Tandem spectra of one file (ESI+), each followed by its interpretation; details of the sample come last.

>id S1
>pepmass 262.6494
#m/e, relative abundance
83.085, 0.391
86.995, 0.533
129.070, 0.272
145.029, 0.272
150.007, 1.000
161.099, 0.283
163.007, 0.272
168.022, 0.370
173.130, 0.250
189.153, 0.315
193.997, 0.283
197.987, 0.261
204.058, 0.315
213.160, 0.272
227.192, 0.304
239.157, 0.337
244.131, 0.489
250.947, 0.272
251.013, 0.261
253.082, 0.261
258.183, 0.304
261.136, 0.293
Formula: undetermined. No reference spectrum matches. Eluted at 4.6 min.

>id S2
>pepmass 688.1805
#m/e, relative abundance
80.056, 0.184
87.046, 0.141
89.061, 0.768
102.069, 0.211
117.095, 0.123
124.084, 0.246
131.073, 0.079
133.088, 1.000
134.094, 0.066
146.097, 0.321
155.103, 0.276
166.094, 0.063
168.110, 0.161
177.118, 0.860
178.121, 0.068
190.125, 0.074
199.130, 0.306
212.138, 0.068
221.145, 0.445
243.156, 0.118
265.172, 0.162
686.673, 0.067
Small ions: 146.097 C10H12N+, 89.061 C4H9O2+. Possible markers: 89.061 (polyethylene glycol unit). Formula: undetermined. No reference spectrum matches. Eluted at 4.1 min.

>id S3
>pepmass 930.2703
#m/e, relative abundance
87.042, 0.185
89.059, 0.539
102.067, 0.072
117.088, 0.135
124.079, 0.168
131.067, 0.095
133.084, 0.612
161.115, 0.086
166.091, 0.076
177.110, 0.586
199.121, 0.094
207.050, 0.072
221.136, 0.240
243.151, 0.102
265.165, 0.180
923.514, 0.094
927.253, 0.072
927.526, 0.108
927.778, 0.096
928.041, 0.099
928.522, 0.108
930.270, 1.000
Small ions: 89.059 C4H9O2+. Possible markers: 89.059 (polyethylene glycol unit). Formula: undetermined. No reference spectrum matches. Eluted at 4.3 min.

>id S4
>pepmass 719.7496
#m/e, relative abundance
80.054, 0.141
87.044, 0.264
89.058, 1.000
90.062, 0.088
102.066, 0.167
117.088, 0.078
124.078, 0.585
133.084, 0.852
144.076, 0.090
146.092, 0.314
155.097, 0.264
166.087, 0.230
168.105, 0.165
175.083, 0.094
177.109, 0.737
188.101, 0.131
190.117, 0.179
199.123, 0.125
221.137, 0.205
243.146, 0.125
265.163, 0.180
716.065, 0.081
Small ions: 146.092 C5H12N3O2+, 144.076 C5H10N3O2+, 87.044 C4H7O2+. Formula: undetermined. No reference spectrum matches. Eluted at 4.4 min.

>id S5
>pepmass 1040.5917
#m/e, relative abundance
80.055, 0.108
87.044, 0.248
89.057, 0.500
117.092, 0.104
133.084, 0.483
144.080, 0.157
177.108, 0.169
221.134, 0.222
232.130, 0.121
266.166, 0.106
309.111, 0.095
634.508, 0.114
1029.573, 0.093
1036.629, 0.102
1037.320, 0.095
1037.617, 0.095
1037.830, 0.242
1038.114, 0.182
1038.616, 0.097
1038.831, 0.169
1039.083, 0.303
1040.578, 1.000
Small ions: 117.092 C6H13O2+, 87.044 C4H7O2+. Formula: undetermined. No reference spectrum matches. Eluted at 4.4 min.

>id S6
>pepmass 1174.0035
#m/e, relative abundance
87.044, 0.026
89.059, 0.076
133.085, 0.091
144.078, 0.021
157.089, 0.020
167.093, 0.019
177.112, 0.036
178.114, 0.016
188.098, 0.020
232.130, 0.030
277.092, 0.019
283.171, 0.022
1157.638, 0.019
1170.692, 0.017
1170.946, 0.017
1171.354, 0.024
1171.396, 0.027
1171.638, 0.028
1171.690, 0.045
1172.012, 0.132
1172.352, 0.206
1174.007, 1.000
Small ions: 89.059 C4H9O2+, 87.044 C4H7O2+. Possible markers: 89.059 (polyethylene glycol unit). Formula: undetermined. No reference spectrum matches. Eluted at 4.3 min.

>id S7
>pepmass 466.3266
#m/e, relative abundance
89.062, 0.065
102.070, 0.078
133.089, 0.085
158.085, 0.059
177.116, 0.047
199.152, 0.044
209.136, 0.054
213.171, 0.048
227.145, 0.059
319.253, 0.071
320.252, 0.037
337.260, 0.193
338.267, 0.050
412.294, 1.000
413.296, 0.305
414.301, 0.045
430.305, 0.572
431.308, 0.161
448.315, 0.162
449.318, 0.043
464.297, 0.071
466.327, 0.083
Losses from the precursor: H2O to 448.315, 2 H2O to 430.305, 3 H2O to 412.294. Formula: undetermined. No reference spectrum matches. Eluted at 4.2 min.

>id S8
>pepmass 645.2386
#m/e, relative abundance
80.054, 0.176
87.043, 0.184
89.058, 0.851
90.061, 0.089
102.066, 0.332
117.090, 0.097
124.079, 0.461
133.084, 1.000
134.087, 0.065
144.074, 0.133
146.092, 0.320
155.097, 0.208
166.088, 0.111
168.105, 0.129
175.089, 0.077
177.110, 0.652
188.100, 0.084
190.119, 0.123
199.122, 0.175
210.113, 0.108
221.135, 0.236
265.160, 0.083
Small ions: 166.088 C9H12NO2+, 146.092 C5H12N3O2+. Formula: undetermined. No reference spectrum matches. Eluted at 4.4 min.

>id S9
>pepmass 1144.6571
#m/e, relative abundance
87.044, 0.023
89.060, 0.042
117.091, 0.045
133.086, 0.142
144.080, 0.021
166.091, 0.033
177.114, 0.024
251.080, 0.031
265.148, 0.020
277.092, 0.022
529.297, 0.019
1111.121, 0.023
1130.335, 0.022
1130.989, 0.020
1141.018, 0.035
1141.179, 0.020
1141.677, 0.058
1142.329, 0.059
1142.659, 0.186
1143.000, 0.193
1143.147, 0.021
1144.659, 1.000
Small ions: 89.060 C4H9O2+, 87.044 C4H7O2+. Possible markers: 89.060 (polyethylene glycol unit). Formula: undetermined. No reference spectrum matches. Eluted at 4.3 min.

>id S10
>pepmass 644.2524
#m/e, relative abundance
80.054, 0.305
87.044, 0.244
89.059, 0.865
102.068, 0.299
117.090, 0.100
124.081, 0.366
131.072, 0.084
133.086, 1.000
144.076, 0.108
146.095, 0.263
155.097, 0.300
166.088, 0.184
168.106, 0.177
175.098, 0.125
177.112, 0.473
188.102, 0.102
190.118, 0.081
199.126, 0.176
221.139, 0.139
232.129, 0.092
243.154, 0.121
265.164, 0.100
Small ions: 144.076 C5H10N3O2+, 89.059 C4H9O2+, 87.044 C4H7O2+. Possible markers: 89.059 (polyethylene glycol unit). Formula: undetermined. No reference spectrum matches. Eluted at 4.5 min.

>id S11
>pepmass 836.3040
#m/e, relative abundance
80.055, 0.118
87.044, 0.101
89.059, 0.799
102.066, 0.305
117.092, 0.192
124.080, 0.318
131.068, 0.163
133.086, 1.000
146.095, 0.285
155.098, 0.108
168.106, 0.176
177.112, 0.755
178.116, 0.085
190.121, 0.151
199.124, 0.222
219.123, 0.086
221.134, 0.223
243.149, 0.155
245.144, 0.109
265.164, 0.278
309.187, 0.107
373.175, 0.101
Small ions: 117.092 C6H13O2+, 89.059 C4H9O2+, 87.044 C4H7O2+. Possible markers: 89.059 (polyethylene glycol unit). Formula: undetermined. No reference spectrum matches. Eluted at 4.4 min.

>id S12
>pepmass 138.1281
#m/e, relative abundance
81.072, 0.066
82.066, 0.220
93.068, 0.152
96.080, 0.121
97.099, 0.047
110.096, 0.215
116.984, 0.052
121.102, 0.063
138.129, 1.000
Losses from the precursor: NH3 to 121.102, C2H4 to 110.096, C3H6 to 96.080, C4H8 to 82.066. Small ions: 121.102 C9H13+, 96.080 C6H10N+, 82.066 C5H8N+. Formula: undetermined. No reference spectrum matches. Eluted at 4.5 min.

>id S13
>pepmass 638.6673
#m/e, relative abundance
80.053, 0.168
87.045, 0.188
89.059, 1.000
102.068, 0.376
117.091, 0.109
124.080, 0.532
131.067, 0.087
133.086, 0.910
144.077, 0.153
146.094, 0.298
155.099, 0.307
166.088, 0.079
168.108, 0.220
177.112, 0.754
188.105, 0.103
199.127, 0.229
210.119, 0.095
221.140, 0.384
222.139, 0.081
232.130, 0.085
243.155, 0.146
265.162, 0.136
Small ions: 89.059 C4H9O2+, 87.045 C4H7O2+. Possible markers: 89.059 (polyethylene glycol unit). Formula: undetermined. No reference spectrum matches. Eluted at 4.5 min.

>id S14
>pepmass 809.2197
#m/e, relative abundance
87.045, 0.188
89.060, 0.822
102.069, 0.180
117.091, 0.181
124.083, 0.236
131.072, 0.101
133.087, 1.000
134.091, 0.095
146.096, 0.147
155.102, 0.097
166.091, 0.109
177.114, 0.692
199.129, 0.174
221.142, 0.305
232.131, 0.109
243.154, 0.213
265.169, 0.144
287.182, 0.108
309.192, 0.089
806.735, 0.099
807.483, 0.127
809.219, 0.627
Small ions: 146.096 C10H12N+, 89.060 C4H9O2+. Possible markers: 89.060 (polyethylene glycol unit). Formula: undetermined. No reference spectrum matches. Eluted at 4.2 min.

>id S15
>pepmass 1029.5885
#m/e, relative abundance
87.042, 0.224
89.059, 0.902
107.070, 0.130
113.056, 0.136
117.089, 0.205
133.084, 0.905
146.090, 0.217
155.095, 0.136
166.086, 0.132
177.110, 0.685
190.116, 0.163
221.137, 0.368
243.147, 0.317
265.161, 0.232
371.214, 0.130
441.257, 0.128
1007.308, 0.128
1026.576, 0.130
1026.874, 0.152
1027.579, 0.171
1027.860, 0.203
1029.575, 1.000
Small ions: 107.070 C4H11O3+, 89.059 C4H9O2+. Possible markers: 89.059 (polyethylene glycol unit). Formula: undetermined. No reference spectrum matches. Eluted at 4.4 min.

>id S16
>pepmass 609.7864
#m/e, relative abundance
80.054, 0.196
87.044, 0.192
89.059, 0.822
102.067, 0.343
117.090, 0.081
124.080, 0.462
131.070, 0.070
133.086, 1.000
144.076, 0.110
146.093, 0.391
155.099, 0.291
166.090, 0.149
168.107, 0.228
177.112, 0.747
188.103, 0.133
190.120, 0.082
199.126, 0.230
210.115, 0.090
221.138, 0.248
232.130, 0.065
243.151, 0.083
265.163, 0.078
Small ions: 89.059 C4H9O2+, 87.044 C4H7O2+. Possible markers: 89.059 (polyethylene glycol unit). Formula: undetermined. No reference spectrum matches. Eluted at 4.4 min.

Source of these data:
Organism: Homo sapiens
Acquired on: impact
Study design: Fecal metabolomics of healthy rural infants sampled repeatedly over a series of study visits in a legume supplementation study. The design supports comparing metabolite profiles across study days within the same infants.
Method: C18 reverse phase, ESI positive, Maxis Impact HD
Extract: ethanol-water (9:1)
Time: day 0
Material: feces
Clinical group: healthy
Project: Malawi Legume Study
Accession: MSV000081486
